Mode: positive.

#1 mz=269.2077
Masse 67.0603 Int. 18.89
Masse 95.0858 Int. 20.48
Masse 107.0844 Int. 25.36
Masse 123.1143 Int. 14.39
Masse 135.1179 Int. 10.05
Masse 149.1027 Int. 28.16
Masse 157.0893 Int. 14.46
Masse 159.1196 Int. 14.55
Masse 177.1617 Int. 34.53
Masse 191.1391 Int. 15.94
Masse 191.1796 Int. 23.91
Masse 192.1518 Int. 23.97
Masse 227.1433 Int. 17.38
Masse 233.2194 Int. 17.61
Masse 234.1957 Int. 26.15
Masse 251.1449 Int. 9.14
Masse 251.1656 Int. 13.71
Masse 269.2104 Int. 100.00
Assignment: No confident match or formula. It comes off at 58 s.

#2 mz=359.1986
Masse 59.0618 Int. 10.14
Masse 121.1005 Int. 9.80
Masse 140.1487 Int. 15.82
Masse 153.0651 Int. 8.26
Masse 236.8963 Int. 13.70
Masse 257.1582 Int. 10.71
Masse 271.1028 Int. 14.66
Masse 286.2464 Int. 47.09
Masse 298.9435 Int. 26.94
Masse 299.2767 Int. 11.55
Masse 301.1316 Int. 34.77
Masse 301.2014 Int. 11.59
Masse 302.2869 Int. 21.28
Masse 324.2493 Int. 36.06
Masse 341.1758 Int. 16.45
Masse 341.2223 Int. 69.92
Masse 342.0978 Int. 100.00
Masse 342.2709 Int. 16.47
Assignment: Low-mass fragments fit 121.1005 C9H13+. It comes off at 51 s.

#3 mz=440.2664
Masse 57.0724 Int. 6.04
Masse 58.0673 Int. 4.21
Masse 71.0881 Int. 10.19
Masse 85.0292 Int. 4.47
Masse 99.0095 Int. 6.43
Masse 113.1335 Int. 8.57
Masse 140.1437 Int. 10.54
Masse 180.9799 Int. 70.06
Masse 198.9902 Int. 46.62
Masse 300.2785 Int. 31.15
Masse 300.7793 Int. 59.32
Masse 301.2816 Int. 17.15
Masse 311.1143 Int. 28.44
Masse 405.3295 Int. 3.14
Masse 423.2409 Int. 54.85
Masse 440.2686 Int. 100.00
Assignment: [M+NH4]+ of C20H38O7S; best candidate, uncertain: Docusate, CCCCC(CC)COC(=O)CC(C(=O)OCC(CC)CCCC)S(=O)(=O)O. (p = 0.52). It comes off at 54 s.
Ranked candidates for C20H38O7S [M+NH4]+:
Docusate, CCCCC(CC)COC(=O)CC(C(=O)OCC(CC)CCCC)S(=O)(=O)O 52%
1,4-dioctoxy-1,4-dioxobutane-2-sulfonic acid, CCCCCCCCOC(=O)CC(C(=O)OCCCCCCCC)S(=O)(=O)O 7%
1,4-bis(6-methylheptoxy)-1,4-dioxobutane-2-sulfonic acid, CC(C)CCCCCOC(=O)CC(C(=O)OCCCCCC(C)C)S(=O)(=O)O 6%
1,4-bis(2-methylheptoxy)-1,4-dioxobutane-2-sulfonic acid, CCCCCC(C)COC(=O)CC(C(=O)OCC(C)CCCCC)S(=O)(=O)O 6%
CC(COC(=O)CC(C(=O)OCC(C)CC(C)(C)C)S(=O)(=O)O)CC(C)(C)C 5%
none of these 24%
Peak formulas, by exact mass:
m/z 85.0292 C4H5O2+
m/z 180.9799 C4H5O6S+
m/z 198.9902 C4H7O7S+
m/z 311.1143 C12H23O7S+
m/z 423.2409 C20H39O7S+ loss of NH3
m/z 440.2686 precursor

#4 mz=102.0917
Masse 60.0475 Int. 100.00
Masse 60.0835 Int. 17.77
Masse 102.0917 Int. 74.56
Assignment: Tentative composition C5H12NO+. It comes off at 52 s.

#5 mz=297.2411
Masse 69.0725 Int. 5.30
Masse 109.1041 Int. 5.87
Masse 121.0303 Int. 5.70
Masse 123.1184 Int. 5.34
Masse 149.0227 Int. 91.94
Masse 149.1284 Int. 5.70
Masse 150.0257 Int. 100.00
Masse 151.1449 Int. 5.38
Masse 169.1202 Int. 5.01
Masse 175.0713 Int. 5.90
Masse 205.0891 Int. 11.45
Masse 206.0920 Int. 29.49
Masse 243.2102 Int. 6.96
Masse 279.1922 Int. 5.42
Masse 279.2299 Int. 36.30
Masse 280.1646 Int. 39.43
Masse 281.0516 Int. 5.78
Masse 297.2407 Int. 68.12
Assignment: Tentative composition C18H33O3+. Another ion of the same compound would help confirm this. It comes off at 50 s.

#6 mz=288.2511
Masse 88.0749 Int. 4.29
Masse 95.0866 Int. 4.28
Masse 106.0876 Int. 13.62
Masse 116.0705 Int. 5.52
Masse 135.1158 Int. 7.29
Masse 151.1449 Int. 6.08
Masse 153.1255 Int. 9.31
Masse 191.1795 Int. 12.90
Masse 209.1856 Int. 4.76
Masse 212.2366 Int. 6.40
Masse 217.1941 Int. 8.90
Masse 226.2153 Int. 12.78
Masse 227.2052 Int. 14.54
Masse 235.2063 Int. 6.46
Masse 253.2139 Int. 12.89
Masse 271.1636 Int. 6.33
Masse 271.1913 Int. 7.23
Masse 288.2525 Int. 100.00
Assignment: The ion is C16H34NO3+. This scan alone may not settle the call. It comes off at 55 s.

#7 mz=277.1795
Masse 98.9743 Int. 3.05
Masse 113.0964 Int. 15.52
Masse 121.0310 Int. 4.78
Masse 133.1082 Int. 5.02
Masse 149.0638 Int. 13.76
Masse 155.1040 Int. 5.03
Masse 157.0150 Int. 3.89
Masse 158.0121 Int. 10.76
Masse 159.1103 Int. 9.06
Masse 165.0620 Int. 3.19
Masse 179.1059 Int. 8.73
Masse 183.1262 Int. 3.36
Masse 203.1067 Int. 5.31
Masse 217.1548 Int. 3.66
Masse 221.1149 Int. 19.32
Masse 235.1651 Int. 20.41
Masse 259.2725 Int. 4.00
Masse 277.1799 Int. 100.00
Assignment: Tentative composition C17H25O3+. It comes off at 58 s.

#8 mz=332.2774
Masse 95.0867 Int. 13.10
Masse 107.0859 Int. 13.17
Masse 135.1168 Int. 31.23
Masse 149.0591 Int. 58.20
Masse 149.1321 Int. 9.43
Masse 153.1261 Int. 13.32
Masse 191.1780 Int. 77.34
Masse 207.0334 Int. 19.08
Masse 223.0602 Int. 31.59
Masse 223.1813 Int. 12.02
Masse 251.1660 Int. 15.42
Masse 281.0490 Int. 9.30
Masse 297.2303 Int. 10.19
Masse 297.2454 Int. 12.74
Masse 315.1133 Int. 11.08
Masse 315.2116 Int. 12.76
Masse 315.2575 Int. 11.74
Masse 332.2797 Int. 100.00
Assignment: Tentative composition C18H38NO4+. This scan alone may not settle the call. It comes off at 53 s.

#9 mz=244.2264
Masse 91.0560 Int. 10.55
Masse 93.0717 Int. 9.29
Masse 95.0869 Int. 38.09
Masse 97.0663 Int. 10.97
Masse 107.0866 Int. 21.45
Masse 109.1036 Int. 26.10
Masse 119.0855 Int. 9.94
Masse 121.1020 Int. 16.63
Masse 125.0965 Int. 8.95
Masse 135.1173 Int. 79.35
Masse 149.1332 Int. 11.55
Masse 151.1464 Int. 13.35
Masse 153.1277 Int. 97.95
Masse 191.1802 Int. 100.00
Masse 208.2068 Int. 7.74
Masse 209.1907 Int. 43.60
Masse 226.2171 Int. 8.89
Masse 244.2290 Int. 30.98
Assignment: Tentative composition C14H30NO2+. Another ion of the same compound would help confirm this. It comes off at 50 s.

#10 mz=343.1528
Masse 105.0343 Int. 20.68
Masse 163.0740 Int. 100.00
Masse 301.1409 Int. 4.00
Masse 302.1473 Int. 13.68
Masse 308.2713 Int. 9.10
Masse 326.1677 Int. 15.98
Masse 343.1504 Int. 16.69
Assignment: The ion is C20H23O5+. This scan alone may not settle the call. It comes off at 56 s.

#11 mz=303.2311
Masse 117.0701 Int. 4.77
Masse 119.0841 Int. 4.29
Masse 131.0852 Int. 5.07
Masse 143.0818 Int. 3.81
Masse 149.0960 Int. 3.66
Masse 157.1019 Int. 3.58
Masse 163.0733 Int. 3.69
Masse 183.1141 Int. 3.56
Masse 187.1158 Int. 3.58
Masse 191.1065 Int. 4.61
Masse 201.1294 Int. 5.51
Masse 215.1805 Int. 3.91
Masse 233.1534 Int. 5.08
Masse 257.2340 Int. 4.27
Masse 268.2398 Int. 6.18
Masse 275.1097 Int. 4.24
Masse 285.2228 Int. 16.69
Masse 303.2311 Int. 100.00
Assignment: The ion is C20H31O2+. It comes off at 50 s.

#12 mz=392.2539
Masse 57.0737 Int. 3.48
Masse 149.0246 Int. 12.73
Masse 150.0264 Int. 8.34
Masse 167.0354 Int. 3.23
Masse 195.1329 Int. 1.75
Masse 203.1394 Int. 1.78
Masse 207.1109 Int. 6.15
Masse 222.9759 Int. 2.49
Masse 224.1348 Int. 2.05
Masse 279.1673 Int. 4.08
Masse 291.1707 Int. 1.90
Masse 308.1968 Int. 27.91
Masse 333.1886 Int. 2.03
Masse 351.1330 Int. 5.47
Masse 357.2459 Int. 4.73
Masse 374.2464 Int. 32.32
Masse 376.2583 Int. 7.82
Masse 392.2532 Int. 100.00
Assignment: Tentative composition C21H34N3O4+. This scan alone may not settle the call. It comes off at 51 s.

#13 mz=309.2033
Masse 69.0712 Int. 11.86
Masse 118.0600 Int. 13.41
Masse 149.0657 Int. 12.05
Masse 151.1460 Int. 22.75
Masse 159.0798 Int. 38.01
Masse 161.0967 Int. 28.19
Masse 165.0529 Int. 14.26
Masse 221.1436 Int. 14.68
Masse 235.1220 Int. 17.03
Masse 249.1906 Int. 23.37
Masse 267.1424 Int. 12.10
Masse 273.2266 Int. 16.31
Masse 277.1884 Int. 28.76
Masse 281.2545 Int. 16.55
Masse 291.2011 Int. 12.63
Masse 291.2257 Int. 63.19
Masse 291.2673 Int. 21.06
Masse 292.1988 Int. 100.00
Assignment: Precursor loses HCl to 273.2266. It comes off at 58 s.

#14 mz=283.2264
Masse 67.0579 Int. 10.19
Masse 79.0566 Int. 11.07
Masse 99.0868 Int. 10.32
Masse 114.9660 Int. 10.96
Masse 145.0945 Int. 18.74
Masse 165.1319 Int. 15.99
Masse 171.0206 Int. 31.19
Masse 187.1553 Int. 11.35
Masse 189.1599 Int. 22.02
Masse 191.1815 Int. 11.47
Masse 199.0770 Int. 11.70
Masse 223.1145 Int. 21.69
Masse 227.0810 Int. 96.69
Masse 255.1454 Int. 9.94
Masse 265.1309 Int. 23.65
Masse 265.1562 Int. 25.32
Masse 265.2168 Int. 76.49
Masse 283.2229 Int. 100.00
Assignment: Tentative composition C17H31O3+. It comes off at 50 s.

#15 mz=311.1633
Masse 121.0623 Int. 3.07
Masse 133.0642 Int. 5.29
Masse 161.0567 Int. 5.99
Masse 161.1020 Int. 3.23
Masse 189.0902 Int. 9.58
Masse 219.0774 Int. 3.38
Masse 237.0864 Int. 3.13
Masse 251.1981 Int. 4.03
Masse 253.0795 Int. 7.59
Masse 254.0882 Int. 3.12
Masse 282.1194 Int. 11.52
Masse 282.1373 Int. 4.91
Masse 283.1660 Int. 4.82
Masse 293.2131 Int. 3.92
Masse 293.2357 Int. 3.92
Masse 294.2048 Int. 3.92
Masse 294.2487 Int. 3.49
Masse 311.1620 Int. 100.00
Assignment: Tentative composition C20H23O3+. It comes off at 55 s.

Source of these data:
Source: Mus musculus
Sample metadata: material: dorsal root ganglia; treatment: control diet; time: 16 weeks of age; strain: C57BL/6
Title: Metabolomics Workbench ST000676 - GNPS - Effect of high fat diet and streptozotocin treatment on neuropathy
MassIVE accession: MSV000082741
